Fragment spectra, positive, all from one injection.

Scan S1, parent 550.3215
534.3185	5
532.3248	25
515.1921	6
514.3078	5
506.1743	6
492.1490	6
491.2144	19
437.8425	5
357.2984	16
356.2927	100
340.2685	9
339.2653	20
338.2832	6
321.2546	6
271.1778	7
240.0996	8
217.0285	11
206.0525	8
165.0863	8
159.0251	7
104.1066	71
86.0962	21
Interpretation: Small ions: 104.1066 C5H14NO+, 86.0962 C5H12N+. Formula: undetermined. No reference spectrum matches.

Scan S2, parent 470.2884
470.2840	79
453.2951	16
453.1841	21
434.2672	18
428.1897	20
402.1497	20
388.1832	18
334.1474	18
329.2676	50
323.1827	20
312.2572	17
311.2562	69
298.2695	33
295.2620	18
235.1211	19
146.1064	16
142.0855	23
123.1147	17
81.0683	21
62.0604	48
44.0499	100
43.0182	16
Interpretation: Precursor loses 2 H2O to 434.2672, C2H8NO4P to 329.2676. Small ions: 62.0604 C2H8NO+, 44.0499 C2H6N+, 43.0182 C2H3O+. Formula: undetermined. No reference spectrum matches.

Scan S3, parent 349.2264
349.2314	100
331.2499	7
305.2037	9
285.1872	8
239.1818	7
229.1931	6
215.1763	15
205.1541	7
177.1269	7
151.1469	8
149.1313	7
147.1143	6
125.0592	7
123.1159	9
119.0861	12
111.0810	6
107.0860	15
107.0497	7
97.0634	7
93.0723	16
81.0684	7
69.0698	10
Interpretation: Small ions: 119.0861 C9H11+, 111.0810 C7H11O+, 107.0860 C8H11+, 107.0497 C7H7O+, 69.0698 C5H9+. Formula: undetermined. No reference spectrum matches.

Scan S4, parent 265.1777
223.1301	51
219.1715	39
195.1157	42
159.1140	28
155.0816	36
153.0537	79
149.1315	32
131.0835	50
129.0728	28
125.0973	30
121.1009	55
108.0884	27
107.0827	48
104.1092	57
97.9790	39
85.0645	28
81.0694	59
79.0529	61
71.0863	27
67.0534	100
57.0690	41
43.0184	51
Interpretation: Tentative composition C16H25O3+. This spectrum alone may not be enough to confirm it.

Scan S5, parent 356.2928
356.2880	39
339.2675	52	C24H35O+ loss of NH3
321.2553	38	C24H33+ loss of H2O + NH3
275.1986	41
247.1663	48
243.2083	55
215.1768	97
201.1638	61	C15H21+
189.1639	42	C14H21+
187.1476	38	C14H19+
175.1473	51	C13H19+
163.1459	41
161.1324	85	C12H17+
149.1316	80	C11H17+
147.1161	48	C11H15+
135.1167	100	C10H15+
133.1006	42	C10H13+
121.1018	58	C9H13+
119.0854	46	C9H11+
109.1012	71	C8H13+
95.0848	60	C7H11+
81.0698	75	C6H9+
Interpretation: C24H38NO+; most likely C24H41NO3 as [M+H-2H2O]+. No structure assigned. Likely class: Steroids and steroid derivatives. Estimated probability 0.77.
Structure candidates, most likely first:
  CC(CCC(N)=O)C1CCC2C3CC(O)C4CC(O)CCC4(C)C3CCC12C as [M+H-2H2O]+ (in silico), p=8%
  CC(CCC(N)=O)C1CCC2C3C(O)CC4CC(O)CCC4(C)C3CCC12C as [M+H-2H2O]+, p=4%
  CC(CCC(N)=O)C1CCC2C3CC=C4CC(O)CCC4(C)C3CCC12C as [M+H-H2O]+, p=3%
  other, p=85%

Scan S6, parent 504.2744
504.2690	11	C26H43NNaO5S+ precursor
487.2647	16
486.2643	100	C26H41NNaO4S+ loss of H2O
468.2825	5
446.8682	5
431.2363	5
409.2335	4
409.1770	6
406.1194	5
397.1547	4
299.2535	4
279.1786	4
277.1040	4
220.1358	4
219.0613	4	C10H12NaO4+
199.0199	5
175.1111	4
148.0027	36
89.0819	5
84.0881	4
81.0694	4	C6H9+
67.0544	5	C5H7+
Interpretation: C26H43NNaO5S+; most likely C26H43NO5S as [M+Na]+. No structure assigned. Likely class: Steroids and steroid derivatives. Estimated probability 0.77.
Structure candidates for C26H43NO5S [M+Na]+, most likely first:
  CC(CCC(=O)NCCS(=O)(=O)O)C1CCC2C3CC=C4CC(O)CCC4(C)C3CCC12C, p=40%
  CC(CCC(=O)NCCS(=O)(=O)O)C1CCC2C3C(O)CC4CC=CCC4(C)C3CCC12C (in silico), p=6%
  other, p=54%

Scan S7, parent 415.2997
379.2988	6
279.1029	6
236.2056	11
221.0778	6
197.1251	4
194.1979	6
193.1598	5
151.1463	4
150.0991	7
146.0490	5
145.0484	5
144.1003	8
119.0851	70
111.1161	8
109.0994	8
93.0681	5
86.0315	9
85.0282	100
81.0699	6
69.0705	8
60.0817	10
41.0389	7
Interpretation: Small ions: 119.0851 C9H11+, 111.1161 C8H15+, 85.0282 C4H5O2+, 81.0699 C6H9+, 69.0705 C5H9+, 60.0817 C3H10N+, 41.0389 C3H5+. Formula: undetermined. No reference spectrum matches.

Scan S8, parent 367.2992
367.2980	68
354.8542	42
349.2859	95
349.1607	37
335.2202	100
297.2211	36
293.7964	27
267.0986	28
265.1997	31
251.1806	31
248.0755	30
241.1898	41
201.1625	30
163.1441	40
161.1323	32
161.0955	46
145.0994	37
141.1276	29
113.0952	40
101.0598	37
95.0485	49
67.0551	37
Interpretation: Tentative composition C26H39O+. Some main peaks are unassigned, so the spectrum may be mixed.

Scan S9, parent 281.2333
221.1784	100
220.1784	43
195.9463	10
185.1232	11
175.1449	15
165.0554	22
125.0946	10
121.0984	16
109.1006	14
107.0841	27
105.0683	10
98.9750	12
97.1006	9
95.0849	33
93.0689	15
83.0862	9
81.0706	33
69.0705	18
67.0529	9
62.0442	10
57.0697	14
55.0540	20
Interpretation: Small ions: 81.0706 C6H9+, 69.0705 C5H9+, 57.0697 C4H9+, 55.0540 C4H7+. Formula: undetermined. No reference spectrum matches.

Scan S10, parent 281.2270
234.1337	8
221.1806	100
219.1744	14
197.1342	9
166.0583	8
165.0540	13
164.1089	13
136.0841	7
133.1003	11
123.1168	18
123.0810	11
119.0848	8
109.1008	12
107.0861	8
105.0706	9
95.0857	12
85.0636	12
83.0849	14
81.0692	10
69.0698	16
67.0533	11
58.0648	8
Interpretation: Small ions: 123.1168 C9H15+, 119.0848 C9H11+, 109.1008 C8H13+, 107.0861 C8H11+, 105.0706 C8H9+, 95.0857 C7H11+, 83.0849 C6H11+, 69.0698 C5H9+, 58.0648 C3H8N+. Formula: undetermined. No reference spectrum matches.

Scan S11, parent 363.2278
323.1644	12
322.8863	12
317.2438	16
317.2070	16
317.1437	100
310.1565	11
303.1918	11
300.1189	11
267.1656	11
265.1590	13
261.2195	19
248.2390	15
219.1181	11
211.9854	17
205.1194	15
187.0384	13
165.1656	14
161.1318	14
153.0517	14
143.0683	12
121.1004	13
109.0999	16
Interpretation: Small ions: 161.1318 C12H17+. Formula: undetermined. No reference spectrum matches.

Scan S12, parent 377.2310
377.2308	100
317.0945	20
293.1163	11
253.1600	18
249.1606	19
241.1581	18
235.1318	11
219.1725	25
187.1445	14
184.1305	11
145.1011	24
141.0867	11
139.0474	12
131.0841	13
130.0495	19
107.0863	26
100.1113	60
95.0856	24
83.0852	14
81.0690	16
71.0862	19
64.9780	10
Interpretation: Small ions: 145.1011 C11H13+, 130.0495 C5H8NO3+, 107.0863 C8H11+, 100.1113 C6H14N+, 95.0856 C7H11+, 83.0852 C6H11+, 71.0862 C5H11+. Formula: undetermined. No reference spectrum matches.

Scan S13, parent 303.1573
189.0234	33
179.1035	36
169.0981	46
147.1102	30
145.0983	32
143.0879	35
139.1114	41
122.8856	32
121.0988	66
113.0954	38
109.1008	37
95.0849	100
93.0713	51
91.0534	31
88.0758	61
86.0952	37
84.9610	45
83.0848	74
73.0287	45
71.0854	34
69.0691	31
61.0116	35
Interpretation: Small ions: 109.1008 C8H13+, 95.0849 C7H11+, 88.0758 C4H10NO+, 86.0952 C5H12N+, 83.0848 C6H11+, 73.0287 C3H5O2+, 71.0854 C5H11+, 69.0691 C5H9+. Formula: undetermined. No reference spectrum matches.

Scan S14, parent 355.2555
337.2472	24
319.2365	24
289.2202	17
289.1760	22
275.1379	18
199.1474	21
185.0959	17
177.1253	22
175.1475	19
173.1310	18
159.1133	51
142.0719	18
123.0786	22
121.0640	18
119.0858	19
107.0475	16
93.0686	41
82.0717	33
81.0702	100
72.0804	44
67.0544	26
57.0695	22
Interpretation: Small ions: 119.0858 C9H11+, 81.0702 C6H9+, 72.0804 C4H10N+, 67.0544 C5H7+, 57.0695 C4H9+. Formula: undetermined. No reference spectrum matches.

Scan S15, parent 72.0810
72.0811	67	C4H10N+ precursor
57.0580	45
56.0489	29	C3H6N+ loss of CH4
55.9577	66
55.9350	70
55.0550	35	C4H7+ loss of NH3
53.9644	17
53.0708	2
53.0406	10
44.0498	100	C2H6N+ loss of C2H4
42.2291	4
42.0343	47	C2H4N+ loss of C2H6
40.4204	3
Interpretation: Tentative composition C4H10N+. Estimated probability 0.64.

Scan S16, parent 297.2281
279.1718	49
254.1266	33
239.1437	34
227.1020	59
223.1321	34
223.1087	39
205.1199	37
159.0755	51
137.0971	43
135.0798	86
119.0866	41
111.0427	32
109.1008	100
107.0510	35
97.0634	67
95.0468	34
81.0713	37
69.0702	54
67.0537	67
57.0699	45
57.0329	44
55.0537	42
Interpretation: Small ions: 109.1008 C8H13+, 69.0702 C5H9+, 67.0537 C5H7+, 57.0699 C4H9+, 57.0329 C3H5O+, 55.0537 C4H7+. Formula: undetermined. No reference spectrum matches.

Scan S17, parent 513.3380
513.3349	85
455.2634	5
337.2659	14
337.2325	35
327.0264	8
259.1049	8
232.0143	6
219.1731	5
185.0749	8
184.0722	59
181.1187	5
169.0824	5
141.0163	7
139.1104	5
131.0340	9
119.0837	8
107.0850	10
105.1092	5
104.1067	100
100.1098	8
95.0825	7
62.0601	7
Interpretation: Small ions: 107.0850 C8H11+, 104.1067 C5H14NO+, 62.0601 C2H8NO+. Formula: undetermined. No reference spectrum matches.

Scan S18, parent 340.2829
340.2849	36	C20H38NO3+ precursor
281.2639	6
280.2618	100	C18H34NO+ loss of C2H4O2
277.1107	13
221.1296	7
201.0835	10
199.1108	7
197.1301	10
177.0342	12
173.1311	10	C13H17+
153.0872	7
147.1156	10	C11H15+
143.0865	14	C11H11+
137.9843	6
136.8781	6
119.0857	8	C9H11+
105.0725	10
95.0852	12	C7H11+
83.0853	8	C6H11+
67.0534	12	C5H7+
62.0605	29	C2H8NO+
57.0707	13	C4H9+
Interpretation: Tentative composition C20H38NO3+. This spectrum alone may not be enough to confirm it. Estimated probability 0.68.

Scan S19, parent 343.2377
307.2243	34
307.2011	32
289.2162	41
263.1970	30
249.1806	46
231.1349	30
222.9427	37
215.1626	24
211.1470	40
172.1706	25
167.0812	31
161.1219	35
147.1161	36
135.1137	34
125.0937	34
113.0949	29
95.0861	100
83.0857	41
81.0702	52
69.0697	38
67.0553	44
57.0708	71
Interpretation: Ranked ion formulas (unconfirmed): C21H31N2O2+ 0.81. If right, neutral C21H30N2O2, [M+H]+. Assuming C21H31N2O2+: fragment formulas: 289.2162 C19H29O2+, 211.1470 C16H19+, 172.1706 C10H22NO+, 167.0812 C8H11N2O2+, 147.1161 C11H15+, 135.1137 C5H15N2O2+, 113.0949 C7H13O+, 95.0861 C7H11+, 83.0857 C6H11+, 81.0702 C6H9+, 69.0697 C5H9+, 67.0553 C5H7+, 57.0708 C4H9+. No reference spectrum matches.

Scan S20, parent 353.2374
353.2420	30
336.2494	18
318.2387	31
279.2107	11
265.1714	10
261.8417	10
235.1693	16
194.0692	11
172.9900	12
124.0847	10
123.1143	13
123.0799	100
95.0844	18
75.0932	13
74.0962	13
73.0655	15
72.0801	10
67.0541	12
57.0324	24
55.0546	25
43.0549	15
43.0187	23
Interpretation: Small ions: 74.0962 C4H12N+, 73.0655 C4H9O+, 72.0801 C4H10N+, 67.0541 C5H7+, 57.0324 C3H5O+, 55.0546 C4H7+, 43.0549 C3H7+, 43.0187 C2H3O+. Formula: undetermined. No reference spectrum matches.

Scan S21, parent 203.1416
203.1418	74	C14H19O+ precursor
185.0936	47
173.0954	33	C12H13O+ loss of C2H6
172.8575	36
147.1158	19	C11H15+ loss of C3H4O
145.0986	37
143.0839	30
135.1128	22
133.1004	52	C10H13+ loss of C4H6O
129.0725	42
128.8735	18
128.0638	28
121.0631	22
119.0853	100	C9H11+ loss of C5H8O
108.9653	34
107.0846	58	C8H11+ loss of C6H8O
95.0851	30	C7H11+
91.0550	50	C7H7+
80.0558	35
79.0535	38	C6H7+
69.0694	27	C5H9+
57.0703	97	C4H9+
Interpretation: Tentative composition C14H19O+. This spectrum alone may not be enough to confirm it. Estimated probability 0.68.

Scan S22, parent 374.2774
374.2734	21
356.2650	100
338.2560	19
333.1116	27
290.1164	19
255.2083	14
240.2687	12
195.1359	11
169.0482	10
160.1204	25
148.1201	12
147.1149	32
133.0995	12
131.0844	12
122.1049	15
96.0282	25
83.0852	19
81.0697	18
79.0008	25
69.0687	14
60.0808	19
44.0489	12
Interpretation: Precursor loses H2O to 356.2650, 2 H2O to 338.2560. Small ions: 83.0852 C6H11+, 81.0697 C6H9+, 69.0687 C5H9+, 60.0808 C3H10N+, 44.0489 C2H6N+. Ranked ion formulas (unconfirmed): C20H37N3NaO2+ 0.12. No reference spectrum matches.

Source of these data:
Species: Homo sapiens
MS platform: 6545 Q-TOF LC/MS
Dataset: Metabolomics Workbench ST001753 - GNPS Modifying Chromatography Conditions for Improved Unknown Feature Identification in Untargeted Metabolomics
